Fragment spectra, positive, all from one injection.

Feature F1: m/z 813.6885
strong (>30%): 184.086 [C8H12N2O3+•]
medium (5-30%): 753.674 795.797
-> Likely formula C47H93N2O6P ([M+H]+, ion C47H94N2O6P+). A better scan would help confirm this. It comes off at 1410 s.

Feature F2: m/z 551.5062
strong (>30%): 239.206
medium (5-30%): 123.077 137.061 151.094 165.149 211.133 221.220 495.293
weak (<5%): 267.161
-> The ion is C35H67O4+. A better scan would help confirm this. Some main peaks are unassigned, so the spectrum may be mixed. It comes off at 1401 s.

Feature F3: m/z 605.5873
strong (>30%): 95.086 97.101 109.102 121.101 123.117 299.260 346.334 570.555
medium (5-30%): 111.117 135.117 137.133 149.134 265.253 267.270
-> Reads as inorganic or metal-containing ion. A better scan would help confirm this. It comes off at 1369 s.

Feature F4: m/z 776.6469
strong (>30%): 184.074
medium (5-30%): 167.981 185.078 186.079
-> Probably PC O-36:1, C44H88NO7P, as [M+H]+. What was isolated is the M+2 isotope of that ion. It comes off at 1393 s.

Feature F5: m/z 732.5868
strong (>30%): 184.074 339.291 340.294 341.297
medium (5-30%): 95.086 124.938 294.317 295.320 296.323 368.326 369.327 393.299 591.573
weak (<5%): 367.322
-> Best ion formula, uncertain: C41H81NO7P+. What was isolated is the M+2 isotope of that ion. It comes off at 1395 s.

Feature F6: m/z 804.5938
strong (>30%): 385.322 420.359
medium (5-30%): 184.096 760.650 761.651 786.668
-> The ion is C47H83NO7P+. A better scan would help confirm this. It comes off at 1377 s.

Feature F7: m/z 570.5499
strong (>30%): 570.551 [precursor]
medium (5-30%): 95.086 [C7H11+] 97.102 [C7H13+] 109.102 [C8H13+] 121.102 [C9H13+] 123.118 [C9H15+] 135.118 [C10H15+] 149.133 [C11H17+] 225.223 [C15H29O+] 254.288 272.298
weak (<5%): 96.092 111.118 [C8H15+] 137.133 [C10H17+]
-> Best ion formula, uncertain: C35H72NO4+. A better scan would help confirm this. It comes off at 1370 s.

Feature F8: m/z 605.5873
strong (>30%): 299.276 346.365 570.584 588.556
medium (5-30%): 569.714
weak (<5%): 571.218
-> Reads as inorganic or metal-containing ion. A better scan would help confirm this. It comes off at 1370 s.

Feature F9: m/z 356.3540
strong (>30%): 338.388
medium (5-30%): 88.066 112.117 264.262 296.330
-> The ion is C22H46NO2+. Some main peaks are unassigned, so the spectrum may be mixed. It comes off at 1397 s.

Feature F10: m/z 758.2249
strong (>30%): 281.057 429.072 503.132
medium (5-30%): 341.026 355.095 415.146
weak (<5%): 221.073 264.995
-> Reads as siloxane background ion. A better scan would help confirm this. It comes off at 1380 s.

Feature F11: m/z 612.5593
strong (>30%): 264.270 [C18H34N+] 268.301 [C18H38N+]
medium (5-30%): 283.266 [C18H35O2+] 311.297 [C20H39O2+] 345.315 399.360
weak (<5%): 262.256 357.069
-> Best ion formula, uncertain: C37H74NO5+. It comes off at 1414 s.

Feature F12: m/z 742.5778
strong (>30%): 364.286 [C22H38NO3+] 379.356
medium (5-30%): 365.324 378.322 404.310 683.567 698.606 724.609
weak (<5%): 350.275 390.314 699.630
-> A weak lead: PE 37:1, C42H82NO8P, [M+H-H2O]+. A better scan would help confirm this. It comes off at 1368 s.

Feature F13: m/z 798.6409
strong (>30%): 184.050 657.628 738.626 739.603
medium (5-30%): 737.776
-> Best ion formula, uncertain: C46H89NO7P+. A better scan would help confirm this. It comes off at 1377 s.

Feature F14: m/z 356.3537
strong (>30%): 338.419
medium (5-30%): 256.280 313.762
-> The ion is C22H46NO2+. Some main peaks are unassigned, so the spectrum may be mixed. It comes off at 1409 s.

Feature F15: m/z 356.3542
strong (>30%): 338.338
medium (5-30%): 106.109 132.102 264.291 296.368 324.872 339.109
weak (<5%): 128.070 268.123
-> Best ion formula, uncertain: C22H46NO2+. It comes off at 1375 s.

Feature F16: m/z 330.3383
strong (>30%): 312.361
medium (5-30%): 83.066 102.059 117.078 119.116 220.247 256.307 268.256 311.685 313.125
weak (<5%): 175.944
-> Best ion formula, uncertain: C20H44NO2+. Some main peaks are unassigned, so the spectrum may be mixed. It comes off at 1383 s.

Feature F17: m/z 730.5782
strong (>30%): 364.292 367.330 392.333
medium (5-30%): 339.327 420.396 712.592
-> Best ion formula, uncertain: C41H81NO7P+. It comes off at 1403 s.

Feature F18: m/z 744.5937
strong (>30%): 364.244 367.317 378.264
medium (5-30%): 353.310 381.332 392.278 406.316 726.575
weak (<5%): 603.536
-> Best ion formula, uncertain: C42H83NO7P+. A better scan would help confirm this. It comes off at 1416 s.

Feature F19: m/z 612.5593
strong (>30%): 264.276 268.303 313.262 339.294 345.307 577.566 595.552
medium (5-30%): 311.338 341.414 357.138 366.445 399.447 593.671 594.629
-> Best ion formula, uncertain: C37H74NO5+. Some main peaks are unassigned, so the spectrum may be mixed. It comes off at 1414 s.

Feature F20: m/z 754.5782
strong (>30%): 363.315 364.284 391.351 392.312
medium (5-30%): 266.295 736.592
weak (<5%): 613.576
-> Best ion formula, uncertain: C43H81NO7P+. A better scan would help confirm this. It comes off at 1363 s.

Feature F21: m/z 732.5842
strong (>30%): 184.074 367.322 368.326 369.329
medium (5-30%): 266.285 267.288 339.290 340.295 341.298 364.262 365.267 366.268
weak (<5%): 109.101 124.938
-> Best ion formula, uncertain: C41H81NO7P+. What was isolated is the M+2 isotope of that ion. It comes off at 1386 s.

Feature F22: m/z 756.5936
strong (>30%): 364.287 [C22H38NO3+] 367.358 [C24H47O2+] 390.320 418.339 712.614
medium (5-30%): 339.322 392.343 393.354 [C29H45+] 446.339 713.577 738.635
weak (<5%): 711.763
-> Best ion formula, uncertain: C43H83NO7P+. A better scan would help confirm this. It comes off at 1395 s.

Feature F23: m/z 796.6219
strong (>30%): 146.983 [C2H5NaO4P+] 591.574 [C39H75O3+] 737.549 [C41H79NaO7P+]
medium (5-30%): 613.557 736.540
-> Best ion formula, uncertain: C44H88NNaO7P+. Likely class: Glycerophospholipids. It comes off at 1380 s.

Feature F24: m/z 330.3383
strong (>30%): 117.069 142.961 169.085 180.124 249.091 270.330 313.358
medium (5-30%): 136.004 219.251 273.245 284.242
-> Likely formula C20H40O2 ([M+NH4]+, ion C20H44NO2+). Some main peaks are unassigned, so the spectrum may be mixed. It comes off at 1415 s.

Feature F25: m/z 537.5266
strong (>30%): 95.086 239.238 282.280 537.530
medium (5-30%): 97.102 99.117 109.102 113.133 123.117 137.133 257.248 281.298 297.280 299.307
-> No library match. No confident formula. Small ions: 137.133 C10H17+, 123.117 C9H15+, 113.133 C8H17+, 109.102 C8H13+, 99.117 C7H15+, 97.102 C7H13+, 95.086 C7H11+. It comes off at 1361 s.

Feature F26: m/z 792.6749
strong (>30%): 612.536 613.162 630.620 [C42H80NO2+]
medium (5-30%): 600.649 [C42H82N+] 614.660
weak (<5%): 749.580
-> Best ion formula, uncertain: C48H90NO7+. It comes off at 1418 s.

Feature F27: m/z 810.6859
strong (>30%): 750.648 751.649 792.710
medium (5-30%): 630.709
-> Best ion formula, uncertain: C48H92NO8+. A better scan would help confirm this. Some main peaks are unassigned, so the spectrum may be mixed. It comes off at 1418 s.

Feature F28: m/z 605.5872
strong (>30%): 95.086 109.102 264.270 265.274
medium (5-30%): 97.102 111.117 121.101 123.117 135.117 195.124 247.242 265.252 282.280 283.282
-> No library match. No confident formula. Small ions: 135.117 C10H15+, 123.117 C9H15+, 121.101 C9H13+, 109.102 C8H13+, 97.102 C7H13+, 95.086 C7H11+. It comes off at 1379 s.

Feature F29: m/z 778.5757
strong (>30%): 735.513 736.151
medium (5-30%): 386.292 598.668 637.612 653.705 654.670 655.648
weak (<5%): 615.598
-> Best ion formula, uncertain: C43H82NNaO7P+. A better scan would help confirm this. Some main peaks are unassigned, so the spectrum may be mixed. It comes off at 1399 s.

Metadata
Organism or sample type: Homo sapiens
MS platform: LTQ Orbitrap Velos
Time: 48 h
Material: cells
Treatment: viral protein NSP11 plasmid
Strain: HEK293T
Dataset: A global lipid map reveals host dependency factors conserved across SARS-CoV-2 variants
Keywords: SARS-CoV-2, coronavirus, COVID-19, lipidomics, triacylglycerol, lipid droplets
